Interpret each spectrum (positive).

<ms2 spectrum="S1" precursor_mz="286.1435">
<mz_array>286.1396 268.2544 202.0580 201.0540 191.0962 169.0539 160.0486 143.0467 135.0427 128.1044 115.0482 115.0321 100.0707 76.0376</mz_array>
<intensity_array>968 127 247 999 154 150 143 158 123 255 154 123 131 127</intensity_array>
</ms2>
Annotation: No formula scored well. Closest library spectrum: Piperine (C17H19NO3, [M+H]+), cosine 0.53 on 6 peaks; too weak to name it. Eluted at 233 s.

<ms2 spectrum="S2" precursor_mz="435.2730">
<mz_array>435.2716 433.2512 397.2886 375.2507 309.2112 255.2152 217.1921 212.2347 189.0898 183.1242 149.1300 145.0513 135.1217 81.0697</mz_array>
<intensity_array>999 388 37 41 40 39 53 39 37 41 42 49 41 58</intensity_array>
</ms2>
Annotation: Tentative composition C23H40NaO6+. This scan alone may not settle the call. Eluted at 250 s.

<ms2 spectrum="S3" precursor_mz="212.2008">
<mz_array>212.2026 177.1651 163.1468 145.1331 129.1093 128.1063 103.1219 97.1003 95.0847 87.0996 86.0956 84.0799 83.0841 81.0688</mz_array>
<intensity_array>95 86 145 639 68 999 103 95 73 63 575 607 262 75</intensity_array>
<assignment>"" "" "C12H19+ loss of CH7NO" "" "" "C7H14NO+ loss of C6H12" "" "C7H13+" "C7H11+" "" "C5H12N+" "C5H10N+" "C6H11+" "C6H9+"</assignment>
</ms2>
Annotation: C13H26NO+; most likely C13H25NO as [M+H]+. No structure assigned. Eluted at 231 s.

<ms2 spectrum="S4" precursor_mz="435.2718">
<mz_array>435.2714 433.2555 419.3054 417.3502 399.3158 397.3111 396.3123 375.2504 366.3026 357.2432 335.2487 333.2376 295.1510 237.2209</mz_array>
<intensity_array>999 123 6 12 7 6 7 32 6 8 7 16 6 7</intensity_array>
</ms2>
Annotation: Tentative composition C23H40NaO6+. Eluted at 252 s.

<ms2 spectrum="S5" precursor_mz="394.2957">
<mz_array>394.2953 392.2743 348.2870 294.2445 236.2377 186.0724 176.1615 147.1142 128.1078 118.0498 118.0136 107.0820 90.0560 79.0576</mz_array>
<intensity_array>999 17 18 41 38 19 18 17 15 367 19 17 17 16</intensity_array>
<assignment>"C23H40NO4+ precursor" "" "C22H38NO2+ loss of CH2O2" "" "C16H30N+" "" "" "" "" "C4H8NO3+" "C3H4NO4+" "" "" ""</assignment>
</ms2>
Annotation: Tentative composition C23H40NO4+. Eluted at 249 s.

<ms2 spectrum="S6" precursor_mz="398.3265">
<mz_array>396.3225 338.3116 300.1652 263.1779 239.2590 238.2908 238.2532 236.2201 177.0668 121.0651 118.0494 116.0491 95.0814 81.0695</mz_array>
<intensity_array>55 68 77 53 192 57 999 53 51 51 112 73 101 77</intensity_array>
<assignment>"" "" "" "" "" "" "C16H32N+" "" "" "C8H9O+" "" "" "" "C6H9+"</assignment>
</ms2>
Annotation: Tentative composition C23H44NO4+. Eluted at 262 s.

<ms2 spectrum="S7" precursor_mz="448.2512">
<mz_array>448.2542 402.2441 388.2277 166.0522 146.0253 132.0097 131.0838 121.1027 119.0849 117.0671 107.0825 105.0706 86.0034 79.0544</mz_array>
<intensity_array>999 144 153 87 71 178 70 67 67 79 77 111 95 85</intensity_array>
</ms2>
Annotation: Precursor loses CH2O2 to 402.2441, C2H4O2 to 388.2277. By mass alone: 119.0849 C9H11+, 79.0544 C6H7+. No formula scored well. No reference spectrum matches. Eluted at 257 s.

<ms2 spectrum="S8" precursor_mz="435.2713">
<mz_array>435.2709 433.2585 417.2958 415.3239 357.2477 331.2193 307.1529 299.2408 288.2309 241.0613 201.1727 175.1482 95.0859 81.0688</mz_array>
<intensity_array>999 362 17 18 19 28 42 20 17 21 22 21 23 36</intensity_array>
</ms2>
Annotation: Tentative composition C23H40NaO6+. This scan alone may not settle the call. Eluted at 246 s.

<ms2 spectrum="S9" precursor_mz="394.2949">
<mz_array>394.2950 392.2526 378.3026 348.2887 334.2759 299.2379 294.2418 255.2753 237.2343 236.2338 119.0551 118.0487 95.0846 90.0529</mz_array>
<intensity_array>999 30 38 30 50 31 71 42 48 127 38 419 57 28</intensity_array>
<assignment>"C23H40NO4+ precursor" "" "" "C22H38NO2+ loss of CH2O2" "" "" "C18H32NO2+" "" "" "" "" "C4H8NO3+" "C7H11+" ""</assignment>
</ms2>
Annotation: Tentative composition C23H40NO4+. This scan alone may not settle the call. Eluted at 247 s.

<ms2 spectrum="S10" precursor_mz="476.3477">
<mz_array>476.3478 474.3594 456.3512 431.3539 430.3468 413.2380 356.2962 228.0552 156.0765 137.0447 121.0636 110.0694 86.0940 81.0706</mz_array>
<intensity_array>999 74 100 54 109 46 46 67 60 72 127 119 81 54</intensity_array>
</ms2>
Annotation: By mass alone: 81.0706 C6H9+. No formula scored well. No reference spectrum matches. Eluted at 248 s.

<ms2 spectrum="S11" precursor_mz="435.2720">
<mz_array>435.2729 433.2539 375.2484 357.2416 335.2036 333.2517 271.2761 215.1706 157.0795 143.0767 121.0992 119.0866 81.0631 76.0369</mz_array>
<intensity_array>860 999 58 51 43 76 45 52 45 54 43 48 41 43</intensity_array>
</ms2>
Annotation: Tentative composition C23H40NaO6+. This scan alone may not settle the call. Eluted at 248 s.

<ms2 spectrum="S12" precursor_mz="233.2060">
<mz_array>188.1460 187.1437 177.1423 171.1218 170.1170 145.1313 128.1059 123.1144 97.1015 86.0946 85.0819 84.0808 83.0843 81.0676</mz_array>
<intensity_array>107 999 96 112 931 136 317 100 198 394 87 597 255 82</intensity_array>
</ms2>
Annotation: No formula scored well. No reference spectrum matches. Eluted at 246 s.

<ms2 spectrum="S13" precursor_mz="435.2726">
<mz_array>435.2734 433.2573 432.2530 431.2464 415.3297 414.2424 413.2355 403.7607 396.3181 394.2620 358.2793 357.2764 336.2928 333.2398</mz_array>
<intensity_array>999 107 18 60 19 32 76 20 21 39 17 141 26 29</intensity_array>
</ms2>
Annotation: Tentative composition C23H40NaO6+. This scan alone may not settle the call. Eluted at 253 s.

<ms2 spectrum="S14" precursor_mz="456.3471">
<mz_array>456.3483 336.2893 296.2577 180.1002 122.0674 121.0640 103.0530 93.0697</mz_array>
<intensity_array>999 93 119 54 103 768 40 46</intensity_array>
<assignment>"C29H46NO3+ precursor" "C21H38NO2+" "C18H34NO2+" "C10H14NO2+" "" "C8H9O+" "C8H7+" "C7H9+"</assignment>
</ms2>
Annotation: Tentative composition C29H46NO3+. Eluted at 264 s.

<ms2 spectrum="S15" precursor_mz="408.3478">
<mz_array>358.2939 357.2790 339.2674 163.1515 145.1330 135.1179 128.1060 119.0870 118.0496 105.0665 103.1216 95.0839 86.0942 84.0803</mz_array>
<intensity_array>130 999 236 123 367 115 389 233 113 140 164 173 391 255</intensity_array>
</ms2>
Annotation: Tentative composition C25H46NO3+. Some main peaks are unassigned, so the spectrum may be mixed. Eluted at 233 s.

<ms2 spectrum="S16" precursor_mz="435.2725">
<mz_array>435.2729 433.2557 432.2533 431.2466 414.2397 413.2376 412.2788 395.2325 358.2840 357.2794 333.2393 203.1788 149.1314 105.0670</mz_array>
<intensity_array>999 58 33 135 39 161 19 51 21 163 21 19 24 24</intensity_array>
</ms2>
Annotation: Tentative composition C23H40NaO6+. This scan alone may not settle the call. Eluted at 254 s.

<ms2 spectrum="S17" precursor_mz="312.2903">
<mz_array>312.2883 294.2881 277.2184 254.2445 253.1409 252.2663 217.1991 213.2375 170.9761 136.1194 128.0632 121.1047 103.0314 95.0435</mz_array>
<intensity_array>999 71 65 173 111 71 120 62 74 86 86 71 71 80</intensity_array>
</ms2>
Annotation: Tentative composition C19H38NO2+. This scan alone may not settle the call. Eluted at 250 s.

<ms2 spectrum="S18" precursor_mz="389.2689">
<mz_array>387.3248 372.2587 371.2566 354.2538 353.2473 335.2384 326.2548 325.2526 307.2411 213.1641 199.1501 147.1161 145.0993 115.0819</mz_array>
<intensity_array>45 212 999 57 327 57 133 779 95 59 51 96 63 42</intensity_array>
<assignment>"" "" "C24H35O3+ loss of H2O" "" "C24H33O2+ loss of 2 H2O" "" "" "C23H33O+ loss of CH2O2 + H2O" "C23H31+ loss of CH6O4" "C16H21+" "" "C11H15+" "" ""</assignment>
</ms2>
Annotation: Tentatively 3,12-Diketocholanic acid, CC(CCC(=O)O)C1CCC2C3CCC4CC(=O)CCC4(C)C3CC(=O)C12C or a related isomer (C24H36O4, [M+H]+). Likely class: Steroids and steroid derivatives. Eluted at 240 s.
Structure candidates for C24H36O4 [M+H]+, most likely first: 3,12-Diketocholanic acid, CC(CCC(=O)O)C1CCC2C3CCC4CC(=O)CCC4(C)C3CC(=O)C12C, p=0.32; 7,12-Dioxo-5beta-cholan-24-oic acid, CC(CCC(=O)O)C1CCC2C3C(=O)CC4CCCCC4(C)C3CC(=O)C12C, p=0.05; other, p=0.63

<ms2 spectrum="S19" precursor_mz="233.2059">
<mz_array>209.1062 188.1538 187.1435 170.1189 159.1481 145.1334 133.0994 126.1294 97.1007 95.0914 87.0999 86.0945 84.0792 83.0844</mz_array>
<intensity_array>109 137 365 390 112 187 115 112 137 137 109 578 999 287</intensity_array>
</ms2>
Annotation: No formula scored well. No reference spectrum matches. Eluted at 246 s.

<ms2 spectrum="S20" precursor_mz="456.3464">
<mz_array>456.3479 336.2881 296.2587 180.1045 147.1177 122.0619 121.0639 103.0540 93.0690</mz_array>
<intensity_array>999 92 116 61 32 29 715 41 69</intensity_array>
<assignment>"C29H46NO3+ precursor" "C21H38NO2+" "C18H34NO2+" "" "" "" "C8H9O+" "C8H7+" "C7H9+"</assignment>
</ms2>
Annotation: C29H46NO3+; most likely C29H45NO3 as [M+H]+. No structure assigned. Eluted at 263 s.

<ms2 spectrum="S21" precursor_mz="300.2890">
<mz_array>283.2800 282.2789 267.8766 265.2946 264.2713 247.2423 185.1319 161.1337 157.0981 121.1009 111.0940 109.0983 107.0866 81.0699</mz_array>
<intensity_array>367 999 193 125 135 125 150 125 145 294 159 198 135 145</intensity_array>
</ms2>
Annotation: C18H38NO2+; most likely C18H37NO2 as [M+H]+. No structure assigned. Eluted at 260 s.

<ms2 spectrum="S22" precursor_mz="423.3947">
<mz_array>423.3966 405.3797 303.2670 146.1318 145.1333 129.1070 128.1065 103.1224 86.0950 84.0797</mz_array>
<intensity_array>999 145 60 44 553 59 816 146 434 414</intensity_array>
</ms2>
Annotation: Ranked ion formulas (unconfirmed): C26H51N2O2+ 0.74. If right, neutral C26H50N2O2, [M+H]+. Under C26H51N2O2+: main product ions: 405.3797 C26H49N2O+, 145.1333 C7H17N2O+, 128.1065 C7H14NO+, 103.1224 C5H15N2+, 86.0950 C5H12N+, 84.0797 C5H10N+. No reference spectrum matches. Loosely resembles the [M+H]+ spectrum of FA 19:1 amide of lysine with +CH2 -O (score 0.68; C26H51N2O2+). Eluted at 231 s.

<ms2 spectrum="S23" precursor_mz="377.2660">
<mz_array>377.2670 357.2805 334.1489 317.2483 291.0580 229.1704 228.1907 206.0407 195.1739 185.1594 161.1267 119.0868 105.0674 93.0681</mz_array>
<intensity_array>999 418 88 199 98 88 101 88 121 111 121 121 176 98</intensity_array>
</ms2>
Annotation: Tentative composition C23H37O4+. This scan alone may not settle the call. Eluted at 258 s.

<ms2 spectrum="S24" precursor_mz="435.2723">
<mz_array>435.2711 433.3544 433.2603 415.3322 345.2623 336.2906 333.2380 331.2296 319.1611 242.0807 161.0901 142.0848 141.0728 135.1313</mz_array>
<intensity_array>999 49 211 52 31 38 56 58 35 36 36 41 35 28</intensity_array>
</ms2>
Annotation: Tentative composition C23H40NaO6+. This scan alone may not settle the call. Eluted at 245 s.

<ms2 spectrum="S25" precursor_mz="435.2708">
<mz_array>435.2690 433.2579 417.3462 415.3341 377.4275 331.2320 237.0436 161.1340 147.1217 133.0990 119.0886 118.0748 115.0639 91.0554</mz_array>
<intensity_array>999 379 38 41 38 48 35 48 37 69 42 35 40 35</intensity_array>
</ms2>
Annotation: Tentative composition C23H40NaO6+. This scan alone may not settle the call. Eluted at 240 s.

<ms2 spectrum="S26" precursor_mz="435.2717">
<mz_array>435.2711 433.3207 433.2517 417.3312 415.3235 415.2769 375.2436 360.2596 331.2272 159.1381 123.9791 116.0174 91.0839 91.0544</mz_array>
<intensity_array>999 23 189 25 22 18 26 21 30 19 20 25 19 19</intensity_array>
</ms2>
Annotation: Tentative composition C23H40NaO6+. This scan alone may not settle the call. Eluted at 251 s.

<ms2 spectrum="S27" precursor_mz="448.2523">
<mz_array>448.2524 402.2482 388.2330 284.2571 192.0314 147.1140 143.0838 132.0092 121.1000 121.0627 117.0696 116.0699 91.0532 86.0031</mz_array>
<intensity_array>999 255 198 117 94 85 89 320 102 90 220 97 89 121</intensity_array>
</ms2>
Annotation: By mass alone: 117.0696 C9H9+, 116.0699 C5H10NO2+. No formula scored well. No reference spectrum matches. Eluted at 252 s.

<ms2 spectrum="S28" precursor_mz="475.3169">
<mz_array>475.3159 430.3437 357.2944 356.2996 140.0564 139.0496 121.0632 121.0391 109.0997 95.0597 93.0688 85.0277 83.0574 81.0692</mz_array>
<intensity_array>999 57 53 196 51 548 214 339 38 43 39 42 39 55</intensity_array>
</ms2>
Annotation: By mass alone: 95.0597 C5H7N2+, 85.0277 C4H5O2+, 81.0692 C6H9+. No formula scored well. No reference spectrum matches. Eluted at 246 s.

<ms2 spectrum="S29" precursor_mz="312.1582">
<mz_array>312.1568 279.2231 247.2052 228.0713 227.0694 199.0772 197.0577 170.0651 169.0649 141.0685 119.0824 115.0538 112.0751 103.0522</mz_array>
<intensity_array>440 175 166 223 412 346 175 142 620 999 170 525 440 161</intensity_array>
<assignment>"C19H22NO3+ precursor" "" "" "" "C14H11O3+ (*C(=O)C=CC=CC=Cc1ccc2c(c1)OCO2)" "" "C13H9O2+" "" "C12H9O+" "C11H9+" "" "C9H7+" "C6H10NO+ (*C(=O)N1CCCCC1)" ""</assignment>
</ms2>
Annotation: [M+H]+ of C19H21NO3, probably Piperettine, O=C(C=CC=CC=Cc1ccc2c(c1)OCO2)N1CCCCC1. Eluted at 260 s.
Structure candidates for C19H21NO3 [M+H]+, most likely first: Piperettine, O=C(C=CC=CC=Cc1ccc2c(c1)OCO2)N1CCCCC1, p=0.70; other, p=0.30

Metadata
Source: Homo sapiens
Acquired on: maXis
Study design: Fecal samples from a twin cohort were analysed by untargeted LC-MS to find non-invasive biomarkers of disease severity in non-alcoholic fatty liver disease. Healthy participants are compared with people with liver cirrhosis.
Clinical group: healthy
Extract: methanol-water (1:1)
Material: feces
Method: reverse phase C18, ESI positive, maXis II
Data set: twin study
MassIVE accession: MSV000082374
